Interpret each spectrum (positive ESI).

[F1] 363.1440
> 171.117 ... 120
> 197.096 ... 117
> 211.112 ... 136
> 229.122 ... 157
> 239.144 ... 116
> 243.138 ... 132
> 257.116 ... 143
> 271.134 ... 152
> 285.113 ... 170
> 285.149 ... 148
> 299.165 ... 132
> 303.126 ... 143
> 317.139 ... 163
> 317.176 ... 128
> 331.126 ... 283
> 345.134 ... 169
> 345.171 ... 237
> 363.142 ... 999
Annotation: Precursor loses H2O to 345.134, CH2O2 to 317.139. Main product ions: 345.134 C19H21O6+, 317.139 C18H21O5+, 285.113 C17H17O4+. C19H23O7+; most likely C19H22O7 as [M+H]+. No structure assigned. (p = 0.81). Observed at 6.1 min.

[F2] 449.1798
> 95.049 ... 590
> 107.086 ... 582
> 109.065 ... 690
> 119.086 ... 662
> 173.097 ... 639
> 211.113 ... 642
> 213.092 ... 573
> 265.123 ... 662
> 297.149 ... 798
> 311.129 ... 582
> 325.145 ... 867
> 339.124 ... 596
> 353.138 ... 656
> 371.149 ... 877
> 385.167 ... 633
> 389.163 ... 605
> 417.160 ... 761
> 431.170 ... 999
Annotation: Reads as metal adduct ion. (p = 0.62). Observed at 6.2 min.

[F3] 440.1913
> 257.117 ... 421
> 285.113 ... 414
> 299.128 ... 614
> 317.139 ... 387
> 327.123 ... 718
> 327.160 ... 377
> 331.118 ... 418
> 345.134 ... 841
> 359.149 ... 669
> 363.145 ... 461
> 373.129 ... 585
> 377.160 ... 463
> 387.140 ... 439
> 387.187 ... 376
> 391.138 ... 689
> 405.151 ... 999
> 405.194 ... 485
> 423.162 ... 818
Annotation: Main product ions: 359.149 C20H23O6+, 345.134 C19H21O6+, 327.123 C19H19O5+. C21H30NO9+; most likely C21H26O9 as [M+NH4]+. No structure assigned. (p = 0.97). Observed at 6.2 min.

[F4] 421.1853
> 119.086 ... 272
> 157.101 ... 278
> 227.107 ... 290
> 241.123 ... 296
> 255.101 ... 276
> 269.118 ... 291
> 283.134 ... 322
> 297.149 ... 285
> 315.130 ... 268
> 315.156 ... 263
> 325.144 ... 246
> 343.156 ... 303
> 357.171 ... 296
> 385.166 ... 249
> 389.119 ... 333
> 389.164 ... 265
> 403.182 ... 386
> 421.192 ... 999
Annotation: Precursor loses 2 H2O to 385.166, C6H12O6 to 241.123. Main product ions: 357.171 C21H25O5+, 297.149 C19H21O3+, 283.134 C18H19O3+, 269.118 C17H17O3+, 241.123 C16H17O2+, 227.107 C15H15O2+. Tentative composition C22H29O8+. (p = 0.60). Observed at 6.2 min.

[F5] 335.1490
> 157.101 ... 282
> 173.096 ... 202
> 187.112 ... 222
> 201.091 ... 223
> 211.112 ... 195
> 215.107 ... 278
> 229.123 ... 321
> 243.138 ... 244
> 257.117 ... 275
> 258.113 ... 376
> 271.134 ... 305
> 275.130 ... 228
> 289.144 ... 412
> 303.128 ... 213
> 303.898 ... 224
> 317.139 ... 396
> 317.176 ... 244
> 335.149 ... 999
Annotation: Precursor loses H2O to 317.139, CH2O2 to 289.144, CH2O2 + H2O to 271.134, C6H10O5 to 173.096. Peaks explained: 317.139 C18H21O5+, 289.144 C17H21O4+, 271.134 C17H19O3+, 229.123 C15H17O2+. C18H23O6+; most likely C18H22O6 as [M+H]+. No structure assigned. (p = 0.72). Observed at 6.2 min.

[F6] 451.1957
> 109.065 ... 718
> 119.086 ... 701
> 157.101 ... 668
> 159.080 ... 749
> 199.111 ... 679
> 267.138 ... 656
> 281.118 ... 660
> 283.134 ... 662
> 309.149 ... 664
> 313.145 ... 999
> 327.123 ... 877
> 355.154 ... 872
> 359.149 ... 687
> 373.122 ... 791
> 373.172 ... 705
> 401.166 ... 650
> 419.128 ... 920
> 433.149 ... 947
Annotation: Ion formula C23H31O9+; adduct and structure open. A better scan would help confirm this. (p = 0.91). Observed at 6.2 min.

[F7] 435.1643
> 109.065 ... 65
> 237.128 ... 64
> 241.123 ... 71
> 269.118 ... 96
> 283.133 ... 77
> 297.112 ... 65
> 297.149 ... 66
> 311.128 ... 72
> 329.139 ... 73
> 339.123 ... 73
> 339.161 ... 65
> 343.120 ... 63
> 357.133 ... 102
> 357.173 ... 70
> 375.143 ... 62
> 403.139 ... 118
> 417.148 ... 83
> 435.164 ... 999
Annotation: Reads as metal adduct ion. (p = 0.58). Observed at 6.3 min.

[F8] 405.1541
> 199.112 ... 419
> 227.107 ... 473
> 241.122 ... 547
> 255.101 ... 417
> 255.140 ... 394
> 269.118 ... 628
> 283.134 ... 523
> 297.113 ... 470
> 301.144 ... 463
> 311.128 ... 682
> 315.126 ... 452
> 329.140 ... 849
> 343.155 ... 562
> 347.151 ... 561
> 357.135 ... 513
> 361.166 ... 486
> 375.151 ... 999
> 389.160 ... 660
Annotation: Reads as calcium adduct ion (CaC15H29N2O8+). (p = 0.59). Observed at 6.3 min.

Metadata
Source given for the study: environmental samples
MS platform: Q Exactive
Material: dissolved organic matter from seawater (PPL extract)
Extract: solid phase extraction (PPL), methanol
Method: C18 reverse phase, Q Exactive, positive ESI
Data set: Lab ETNP 2017 and 2018
